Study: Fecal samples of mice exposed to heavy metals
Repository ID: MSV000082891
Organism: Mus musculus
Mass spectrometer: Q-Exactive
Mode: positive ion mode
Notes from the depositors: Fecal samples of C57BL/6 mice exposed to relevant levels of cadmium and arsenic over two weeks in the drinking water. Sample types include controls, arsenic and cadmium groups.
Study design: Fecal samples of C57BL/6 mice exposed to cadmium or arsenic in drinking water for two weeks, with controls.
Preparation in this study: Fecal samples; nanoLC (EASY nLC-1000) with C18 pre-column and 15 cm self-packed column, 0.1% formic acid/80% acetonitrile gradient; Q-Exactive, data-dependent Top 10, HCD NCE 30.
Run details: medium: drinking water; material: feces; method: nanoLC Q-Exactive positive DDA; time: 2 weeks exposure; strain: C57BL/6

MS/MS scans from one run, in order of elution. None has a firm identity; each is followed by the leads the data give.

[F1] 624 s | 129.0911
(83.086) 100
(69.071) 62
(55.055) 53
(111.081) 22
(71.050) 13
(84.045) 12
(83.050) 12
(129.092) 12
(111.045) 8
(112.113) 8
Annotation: Likely formula C7H12O2 ([M+H]+, ion C7H13O2+).
Assigned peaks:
- 129.092: C7H13O2+ precursor
- 111.081: C7H11O+ (H2O lost)
- 83.086: C6H11+ (CH2O2 lost)
- 83.050: C5H7O+ (C2H6O lost)
- 71.050: C4H7O+ (C3H6O lost)
- 69.071: C5H9+ (C2H4O2 lost)
- 55.055: C4H7+ (C3H6O2 lost)

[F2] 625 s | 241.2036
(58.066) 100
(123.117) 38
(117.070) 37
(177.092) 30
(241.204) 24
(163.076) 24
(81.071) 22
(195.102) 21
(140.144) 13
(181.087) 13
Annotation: Fragments with one fitting formula: 140.144 C9H18N+, 58.066 C3H8N+.

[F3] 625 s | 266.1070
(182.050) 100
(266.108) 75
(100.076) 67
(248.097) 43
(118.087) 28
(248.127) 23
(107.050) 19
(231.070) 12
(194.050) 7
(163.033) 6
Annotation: [M+H]+ of C11H15N5OS; best candidate, uncertain: CSc1nc(NCC=C(C)CO)c2[nH]cnc2n1.
Assigned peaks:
- 266.108: C11H16N5OS+ precursor
- 248.097: C11H14N5S+ (H2O lost)
- 231.070: C11H11N4S+ (H2O + NH3 lost)
- 194.050: C7H8N5S+ (C4H8O lost)
- 182.050: C6H8N5S+ (C5H8O lost)
- 163.033: C8H7N2S+
- 107.050: C7H7O+
- 100.076: C5H10NO+
Chance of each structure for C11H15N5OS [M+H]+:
- 0.64 CSc1nc(NCC=C(C)CO)c2[nH]cnc2n1
- 0.03 C=C(C)CC(O)Nc1nc(SC)nc2nc[nH]c12
- 0.33 other

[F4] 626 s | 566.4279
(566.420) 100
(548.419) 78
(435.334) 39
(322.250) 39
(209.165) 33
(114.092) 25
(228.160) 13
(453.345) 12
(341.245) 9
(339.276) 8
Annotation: Neutral losses: H2O to 548.419. Fragments with one fitting formula: 114.092 C6H12NO+.

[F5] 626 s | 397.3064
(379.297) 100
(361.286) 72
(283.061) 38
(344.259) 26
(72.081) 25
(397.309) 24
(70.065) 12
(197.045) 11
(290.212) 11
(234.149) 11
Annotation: Likely formula C22H40N2O4 ([M+H]+, ion C22H41N2O4+).
Assigned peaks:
- 397.309: C22H41N2O4+ precursor
- 379.297: C22H39N2O3+ (H2O lost)
- 361.286: C22H37N2O2+ (2 H2O lost)
- 344.259: C22H34NO2+ (2 H2O + NH3 lost)
- 72.081: C4H10N+
- 70.065: C4H8N+

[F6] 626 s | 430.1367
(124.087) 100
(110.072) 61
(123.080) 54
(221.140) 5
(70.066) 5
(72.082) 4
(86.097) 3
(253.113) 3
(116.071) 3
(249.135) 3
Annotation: Fragments with one fitting formula: 124.087 C6H10N3+, 110.072 C5H8N3+. Tentative formulas, best first: C20H24N5O2S2+ (100% of fragment height); C19H20N5O7+ (91% of fragment height).

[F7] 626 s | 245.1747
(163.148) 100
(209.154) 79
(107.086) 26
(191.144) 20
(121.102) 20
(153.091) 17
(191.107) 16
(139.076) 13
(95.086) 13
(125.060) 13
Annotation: Neutral losses: 2 H2O to 209.154, 3 H2O to 191.144. Fragments with one fitting formula: 95.086 C7H11+.

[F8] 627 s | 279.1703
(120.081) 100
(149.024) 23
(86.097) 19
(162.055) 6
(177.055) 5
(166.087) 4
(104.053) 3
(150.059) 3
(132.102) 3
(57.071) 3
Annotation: Tentatively H-Ile-Phe, CCC(C)C(N)C(=O)NC(Cc1ccccc1)C(=O)O or a related isomer (C15H22N2O3, [M+H]+). Class: Carboxylic acids and derivatives.
Assigned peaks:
- 177.055: C10H9O3+
- 162.055: C9H8NO2+
- 149.024: C8H5O3+
- 120.081: C8H10N+
- 86.097: C5H12N+
Chance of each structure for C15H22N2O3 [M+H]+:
- 0.12 H-Leu-Phe-OH, CC(C)CC(N)C(=O)NC(Cc1ccccc1)C(=O)O
- 0.06 H-Phe-Leu-OH, CC(C)CC(NC(=O)C(N)Cc1ccccc1)C(=O)O
- 0.05 H-Ile-Phe, CCC(C)C(N)C(=O)NC(Cc1ccccc1)C(=O)O
- 0.03 Phenylalanylisoleucine, CCC(C)C(NC(=O)C(N)Cc1ccccc1)C(=O)O
- 0.74 other

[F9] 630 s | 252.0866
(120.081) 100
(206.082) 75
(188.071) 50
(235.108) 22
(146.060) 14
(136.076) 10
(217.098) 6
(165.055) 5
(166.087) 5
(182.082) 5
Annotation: [M+H]+ of C12H13NO5, probably n-carboxyacetyl-d-phenylalanine, O=C(O)CC(=O)NC(Cc1ccccc1)C(=O)O. Class: Carboxylic acids and derivatives.
Assigned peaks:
- 206.082: C11H12NO3+ (CH2O2 lost)
- 188.071: C11H10NO2+ (CH2O2 + H2O lost)
- 182.082: C9H12NO3+ (C3H2O2 lost)
- 166.087: C9H12NO2+ (piece *NC(Cc1ccccc1)C(=O)O)
- 165.055: C9H9O3+ (C3H5NO2 lost)
- 146.060: C9H8NO+
- 136.076: C8H10NO+
- 120.081: C8H10N+ phenylalanine immonium
Chance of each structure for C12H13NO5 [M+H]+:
- 0.74 n-carboxyacetyl-d-phenylalanine, O=C(O)CC(=O)NC(Cc1ccccc1)C(=O)O
- 0.26 other

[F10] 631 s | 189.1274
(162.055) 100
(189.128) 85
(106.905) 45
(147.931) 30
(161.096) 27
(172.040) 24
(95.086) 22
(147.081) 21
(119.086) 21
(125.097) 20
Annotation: Ion formula C13H17O+; adduct and structure open.
Assigned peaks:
- 189.128: C13H17O+ precursor
- 161.096: C11H13O+ (C2H4 lost)
- 147.081: C10H11O+ (C3H6 lost)
- 125.097: C8H13O+ (C5H4 lost)
- 119.086: C9H11+ (C4H6O lost)
- 95.086: C7H11+ (C6H6O lost)

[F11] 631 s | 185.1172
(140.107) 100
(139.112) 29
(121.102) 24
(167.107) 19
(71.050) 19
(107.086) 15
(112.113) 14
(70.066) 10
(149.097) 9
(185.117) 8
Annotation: Likely formula C10H16O3 ([M+H]+, ion C10H17O3+).

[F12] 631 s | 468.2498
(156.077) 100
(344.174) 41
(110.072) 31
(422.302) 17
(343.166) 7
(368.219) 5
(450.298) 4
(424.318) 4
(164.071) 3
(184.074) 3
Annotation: Tentative composition C26H34N3O5+. Another ion of the same compound would help confirm this.
Assigned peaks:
- 368.219: C18H30N3O5+
- 344.174: C19H24N2O4+•
- 343.166: C19H23N2O4+
- 156.077: C6H10N3O2+
- 110.072: C5H8N3+

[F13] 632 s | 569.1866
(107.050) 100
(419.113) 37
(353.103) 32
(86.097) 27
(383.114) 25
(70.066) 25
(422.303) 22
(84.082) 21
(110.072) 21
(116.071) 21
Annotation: Fragments with one fitting formula: 116.071 C5H10NO2+, 107.050 C7H7O+, 86.097 C5H12N+, 84.082 C5H10N+, 70.066 C4H8N+.

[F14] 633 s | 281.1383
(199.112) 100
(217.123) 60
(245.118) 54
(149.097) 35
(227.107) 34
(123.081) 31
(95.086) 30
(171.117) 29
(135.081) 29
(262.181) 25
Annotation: Neutral losses: 2 H2O to 245.118, 3 H2O to 227.107, CH2O2 + H2O to 217.123, C5H8O4 to 149.097. Fragments with one fitting formula: 171.117 C13H15+, 95.086 C7H11+.

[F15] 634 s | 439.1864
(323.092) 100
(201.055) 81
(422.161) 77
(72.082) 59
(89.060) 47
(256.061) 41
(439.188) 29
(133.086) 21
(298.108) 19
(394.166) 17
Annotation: Likely formula C24H26N2O6 ([M+H]+, ion C24H27N2O6+). This scan alone may not settle the call.
Assigned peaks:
- 439.188: C24H27N2O6+ precursor
- 422.161: C24H24NO6+ (NH3 lost)
- 394.166: C23H24NO5+ (CH3NO lost)
- 323.092: C19H15O5+
- 298.108: C17H16NO4+
- 256.061: C14H10NO4+
- 201.055: C12H9O3+
- 72.082: C4H10N+
